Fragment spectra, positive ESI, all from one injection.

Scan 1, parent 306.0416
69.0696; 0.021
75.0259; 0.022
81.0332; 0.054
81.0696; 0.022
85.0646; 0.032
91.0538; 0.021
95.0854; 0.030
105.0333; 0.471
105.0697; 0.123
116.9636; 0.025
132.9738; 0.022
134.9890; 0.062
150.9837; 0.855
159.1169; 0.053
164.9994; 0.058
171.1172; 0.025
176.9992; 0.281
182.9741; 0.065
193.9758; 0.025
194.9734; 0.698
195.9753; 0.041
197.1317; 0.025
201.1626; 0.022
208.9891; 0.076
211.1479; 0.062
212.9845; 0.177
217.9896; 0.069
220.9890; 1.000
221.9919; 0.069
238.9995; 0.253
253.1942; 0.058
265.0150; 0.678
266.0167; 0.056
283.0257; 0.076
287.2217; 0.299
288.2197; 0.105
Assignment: Reads as iron adduct ion (FeC13H16NO4+). (p = 0.60). Eluted at 10.7 min.

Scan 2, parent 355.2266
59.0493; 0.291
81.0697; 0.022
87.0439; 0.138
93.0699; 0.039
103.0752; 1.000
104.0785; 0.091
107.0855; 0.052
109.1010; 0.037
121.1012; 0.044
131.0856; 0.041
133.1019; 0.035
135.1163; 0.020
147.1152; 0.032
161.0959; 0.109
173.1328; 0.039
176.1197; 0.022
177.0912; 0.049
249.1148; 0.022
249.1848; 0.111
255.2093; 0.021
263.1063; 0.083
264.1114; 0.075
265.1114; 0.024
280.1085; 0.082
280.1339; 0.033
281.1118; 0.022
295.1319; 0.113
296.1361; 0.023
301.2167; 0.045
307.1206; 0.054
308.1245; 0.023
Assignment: Tentative composition C23H31O3+. (p = 0.65). Eluted at 10.5 min.
Annotated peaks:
59.0493 = C3H7O+
87.0439 = C4H7O2+
103.0752 = C5H11O2+
107.0855 = C8H11+
121.1012 = C9H13+
131.0856 = C10H11+
161.0959 = C11H13O+
177.0912 = C11H13O2+
249.1848 = C16H25O2+
301.2167 = C20H29O2+ (C3H2O lost)

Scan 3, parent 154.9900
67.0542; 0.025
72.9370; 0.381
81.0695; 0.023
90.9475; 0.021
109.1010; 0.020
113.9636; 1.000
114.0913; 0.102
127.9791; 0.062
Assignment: Reads as iron adduct ion (FeC4H7N2O+). (p = 0.96). Eluted at 10.7 min.

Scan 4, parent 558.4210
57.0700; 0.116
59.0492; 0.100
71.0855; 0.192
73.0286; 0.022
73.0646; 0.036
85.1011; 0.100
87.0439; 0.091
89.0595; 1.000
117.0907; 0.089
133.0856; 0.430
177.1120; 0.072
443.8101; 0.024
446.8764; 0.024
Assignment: [M+NH4]+ of C27H56O10; best candidate, uncertain: CCCCCCCCCOCCOCCOCCOCCOCCOCCOCCOCCOCCO. (p = 0.54). Eluted at 10.5 min.
Chance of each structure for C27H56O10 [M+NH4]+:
CCCCCCCCCOCCOCCOCCOCCOCCOCCOCCOCCOCCO (0.54)
not listed (0.46)
Annotated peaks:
57.0700 = C4H9+
59.0492 = C3H7O+
71.0855 = C5H11+
85.1011 = C6H13+
87.0439 = C4H7O2+
89.0595 = C4H9O2+
117.0907 = C6H13O2+
133.0856 = C6H13O3+
177.1120 = C8H17O4+

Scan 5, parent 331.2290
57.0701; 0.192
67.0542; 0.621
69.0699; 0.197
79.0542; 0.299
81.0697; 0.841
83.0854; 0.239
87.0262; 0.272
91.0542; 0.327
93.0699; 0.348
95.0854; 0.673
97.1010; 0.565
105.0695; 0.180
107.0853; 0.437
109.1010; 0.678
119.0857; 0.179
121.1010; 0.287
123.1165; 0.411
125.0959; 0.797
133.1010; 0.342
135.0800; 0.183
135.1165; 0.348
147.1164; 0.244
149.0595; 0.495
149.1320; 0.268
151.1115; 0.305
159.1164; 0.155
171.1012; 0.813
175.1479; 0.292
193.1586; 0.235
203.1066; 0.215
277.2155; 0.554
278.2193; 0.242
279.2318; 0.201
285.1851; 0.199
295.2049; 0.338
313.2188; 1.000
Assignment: Neutral losses: H2O to 313.2188. Small ions: 123.1165 C9H15+, 121.1010 C9H13+, 119.0857 C9H11+, 109.1010 C8H13+, 107.0853 C8H11+, 105.0695 C8H9+, 97.1010 C7H13+, 95.0854 C7H11+, 93.0699 C7H9+, 91.0542 C7H7+, 83.0854 C6H11+, 81.0697 C6H9+, 79.0542 C6H7+, 69.0699 C5H9+, 67.0542 C5H7+, 57.0701 C4H9+. Commonly read as 91.0542 (benzyl or tropylium), though other structures fit. Formula candidates: C18H35O3S+ 0.36. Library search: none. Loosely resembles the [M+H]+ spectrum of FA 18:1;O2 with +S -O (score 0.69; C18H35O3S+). Eluted at 10.5 min.

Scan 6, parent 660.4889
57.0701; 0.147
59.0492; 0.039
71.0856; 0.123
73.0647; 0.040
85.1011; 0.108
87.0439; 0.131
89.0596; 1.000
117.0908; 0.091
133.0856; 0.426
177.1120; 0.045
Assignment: [M+NH4]+ of C32H66O12; a weak lead is CCCCCCCCCCOCCOCCOCCOCCOCCOCCOCCOCCOCCOCCOCCO or something close to it. (p = 0.61). Eluted at 10.6 min.
Chance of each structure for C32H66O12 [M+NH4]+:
CCCCCCCCCCOCCOCCOCCOCCOCCOCCOCCOCCOCCOCCOCCO (0.61)
not listed (0.39)
Annotated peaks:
57.0701 = C4H9+
71.0856 = C5H11+
73.0647 = C4H9O+
85.1011 = C6H13+
87.0439 = C4H7O2+
89.0596 = C4H9O2+
117.0908 = C6H13O2+
133.0856 = C6H13O3+
177.1120 = C8H17O4+

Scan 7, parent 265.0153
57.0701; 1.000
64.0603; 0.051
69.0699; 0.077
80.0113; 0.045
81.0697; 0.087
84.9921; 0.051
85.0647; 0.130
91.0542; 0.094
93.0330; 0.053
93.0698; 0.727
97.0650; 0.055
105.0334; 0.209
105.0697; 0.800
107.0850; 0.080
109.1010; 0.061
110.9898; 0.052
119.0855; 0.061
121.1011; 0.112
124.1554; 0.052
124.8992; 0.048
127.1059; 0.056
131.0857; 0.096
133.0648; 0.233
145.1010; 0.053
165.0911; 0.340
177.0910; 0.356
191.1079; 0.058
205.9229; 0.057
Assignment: Small ions: 91.0542 C7H7+, 57.0701 C4H9+. No confident formula. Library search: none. Eluted at 10.7 min.

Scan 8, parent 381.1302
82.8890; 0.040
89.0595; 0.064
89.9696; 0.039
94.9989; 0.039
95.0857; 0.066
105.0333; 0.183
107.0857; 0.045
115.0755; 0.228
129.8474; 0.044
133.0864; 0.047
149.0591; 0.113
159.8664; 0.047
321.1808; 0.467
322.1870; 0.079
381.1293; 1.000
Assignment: Tentative composition C20H22NaO6+. (p = 0.56). Eluted at 10.7 min.
Annotated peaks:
89.0595 = C4H9O2+
95.0857 = C7H11+
105.0333 = C7H5O+
107.0857 = C8H11+
115.0755 = C6H11O2+
133.0864 = C6H13O3+
149.0591 = C9H9O2+
381.1293 = C20H22NaO6+ (precursor)

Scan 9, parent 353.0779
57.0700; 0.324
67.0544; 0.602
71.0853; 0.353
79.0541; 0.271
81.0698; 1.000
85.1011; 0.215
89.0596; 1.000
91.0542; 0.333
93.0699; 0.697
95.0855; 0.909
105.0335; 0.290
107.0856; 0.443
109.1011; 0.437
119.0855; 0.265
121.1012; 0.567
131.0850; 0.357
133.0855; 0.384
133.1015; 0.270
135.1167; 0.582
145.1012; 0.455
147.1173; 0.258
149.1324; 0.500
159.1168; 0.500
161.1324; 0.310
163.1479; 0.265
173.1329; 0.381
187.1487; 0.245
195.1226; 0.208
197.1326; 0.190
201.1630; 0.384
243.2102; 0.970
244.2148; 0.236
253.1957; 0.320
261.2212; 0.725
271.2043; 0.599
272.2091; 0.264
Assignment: Small ions: 173.1329 C13H17+, 161.1324 C12H17+, 159.1168 C12H15+, 149.1324 C11H17+, 147.1173 C11H15+, 145.1012 C11H13+, 135.1167 C10H15+, 133.1015 C10H13+, 131.0850 C10H11+, 121.1012 C9H13+, 119.0855 C9H11+, 109.1011 C8H13+, 107.0856 C8H11+, 95.0855 C7H11+, 93.0699 C7H9+, 91.0542 C7H7+, 89.0596 C4H9O2+, 85.1011 C6H13+, 81.0698 C6H9+, 79.0541 C6H7+, 71.0853 C5H11+, 67.0544 C5H7+, 57.0700 C4H9+. Commonly read as 91.0542 (benzyl or tropylium), 89.0596 (polyethylene glycol unit), though other structures fit. No confident formula. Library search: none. Eluted at 10.7 min.

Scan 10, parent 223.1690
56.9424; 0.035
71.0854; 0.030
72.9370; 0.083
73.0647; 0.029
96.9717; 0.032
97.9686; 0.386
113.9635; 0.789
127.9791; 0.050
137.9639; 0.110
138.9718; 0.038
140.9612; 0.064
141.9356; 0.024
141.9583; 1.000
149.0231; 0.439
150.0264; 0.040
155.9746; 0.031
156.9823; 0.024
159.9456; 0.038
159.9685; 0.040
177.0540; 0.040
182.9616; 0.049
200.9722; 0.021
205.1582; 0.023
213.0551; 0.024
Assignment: Ion formula C14H23O2+; adduct and structure open. This scan alone may not settle the call. Some main peaks are unassigned, so the spectrum may be mixed. Eluted at 10.5 min.

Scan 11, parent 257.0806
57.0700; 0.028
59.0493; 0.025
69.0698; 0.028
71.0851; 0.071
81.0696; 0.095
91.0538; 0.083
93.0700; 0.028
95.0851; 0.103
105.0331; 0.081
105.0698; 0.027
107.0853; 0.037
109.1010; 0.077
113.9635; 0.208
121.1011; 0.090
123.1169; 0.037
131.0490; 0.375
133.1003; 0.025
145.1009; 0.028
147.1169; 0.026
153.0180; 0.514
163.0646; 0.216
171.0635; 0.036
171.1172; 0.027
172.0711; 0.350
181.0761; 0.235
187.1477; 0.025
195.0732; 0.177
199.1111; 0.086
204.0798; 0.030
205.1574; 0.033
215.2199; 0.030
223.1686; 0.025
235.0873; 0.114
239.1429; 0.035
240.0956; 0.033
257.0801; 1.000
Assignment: [M+H]+ of C15H12O4; a weak lead is Pinocembrin, O=C1CC(c2ccccc2)Oc2cc(O)cc(O)c21 or something close to it. Eluted at 10.6 min.

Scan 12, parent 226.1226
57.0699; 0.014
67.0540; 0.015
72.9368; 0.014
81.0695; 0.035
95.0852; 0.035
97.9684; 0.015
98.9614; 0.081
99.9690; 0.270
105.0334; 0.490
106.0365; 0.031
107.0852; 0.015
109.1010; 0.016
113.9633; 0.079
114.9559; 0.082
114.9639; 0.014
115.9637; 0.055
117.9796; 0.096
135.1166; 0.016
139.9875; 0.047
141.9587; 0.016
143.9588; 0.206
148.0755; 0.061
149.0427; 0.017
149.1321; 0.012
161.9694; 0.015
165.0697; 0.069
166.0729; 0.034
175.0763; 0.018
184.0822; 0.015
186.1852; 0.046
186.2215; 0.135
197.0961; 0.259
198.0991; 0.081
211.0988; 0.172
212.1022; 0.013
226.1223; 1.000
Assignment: [M+H]+ of C15H15NO; a weak lead is [4-(dimethylamino)phenyl]-phenylmethanone, CN(C)c1ccc(C(=O)c2ccccc2)cc1 or something close to it. Eluted at 10.6 min.

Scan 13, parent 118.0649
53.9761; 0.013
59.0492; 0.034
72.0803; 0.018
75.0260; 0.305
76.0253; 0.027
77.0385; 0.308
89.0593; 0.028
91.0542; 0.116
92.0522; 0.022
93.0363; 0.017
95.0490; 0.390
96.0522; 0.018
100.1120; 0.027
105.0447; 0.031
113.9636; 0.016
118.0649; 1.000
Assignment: Ion formula C8H8N+; adduct and structure open. Eluted at 10.7 min.

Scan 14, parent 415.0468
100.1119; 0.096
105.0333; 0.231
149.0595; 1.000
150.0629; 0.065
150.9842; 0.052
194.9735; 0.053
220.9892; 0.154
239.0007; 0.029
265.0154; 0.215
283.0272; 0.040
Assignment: Small ions: 100.1119 C6H14N+. Formula candidates: C15H16ClN4O6S+ 0.10. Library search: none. Eluted at 10.7 min.

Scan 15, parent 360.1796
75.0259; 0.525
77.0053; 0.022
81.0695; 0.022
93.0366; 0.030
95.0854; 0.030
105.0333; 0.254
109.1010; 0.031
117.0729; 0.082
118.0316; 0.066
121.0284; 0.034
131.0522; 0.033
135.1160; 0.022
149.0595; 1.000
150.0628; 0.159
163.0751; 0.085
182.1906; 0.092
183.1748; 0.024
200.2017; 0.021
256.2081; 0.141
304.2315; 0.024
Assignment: Tentative composition C20H26NO5+. (p = 0.82). Eluted at 10.7 min.
Annotated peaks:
105.0333 = C7H5O+
149.0595 = C9H9O2+
163.0751 = C10H11O2+

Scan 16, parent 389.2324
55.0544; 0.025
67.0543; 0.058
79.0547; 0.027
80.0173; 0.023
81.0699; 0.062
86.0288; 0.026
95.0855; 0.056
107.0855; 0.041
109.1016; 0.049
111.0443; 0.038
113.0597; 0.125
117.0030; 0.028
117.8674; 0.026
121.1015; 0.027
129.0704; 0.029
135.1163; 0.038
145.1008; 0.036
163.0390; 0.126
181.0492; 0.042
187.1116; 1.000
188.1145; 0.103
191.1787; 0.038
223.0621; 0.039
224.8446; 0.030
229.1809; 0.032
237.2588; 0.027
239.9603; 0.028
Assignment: Formula candidates: C23H33O5+ 0.62. Under C23H33O5+: fragment formulas: 187.1116 C13H15O+, 181.0492 C9H9O4+, 163.0390 C9H7O3+, 113.0597 C6H9O2+, 109.1016 C8H13+, 107.0855 C8H11+, 95.0855 C7H11+, 81.0699 C6H9+, 67.0543 C5H7+. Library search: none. Eluted at 10.5 min.

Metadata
Organisms in the study include: Bacteria, Fungi
Instrument: Q Exactive Plus
Sample: material: wood shavings extract; extract: 50% methanol soak; method: reverse phase LC-MS/MS, Q Exactive Plus
Study: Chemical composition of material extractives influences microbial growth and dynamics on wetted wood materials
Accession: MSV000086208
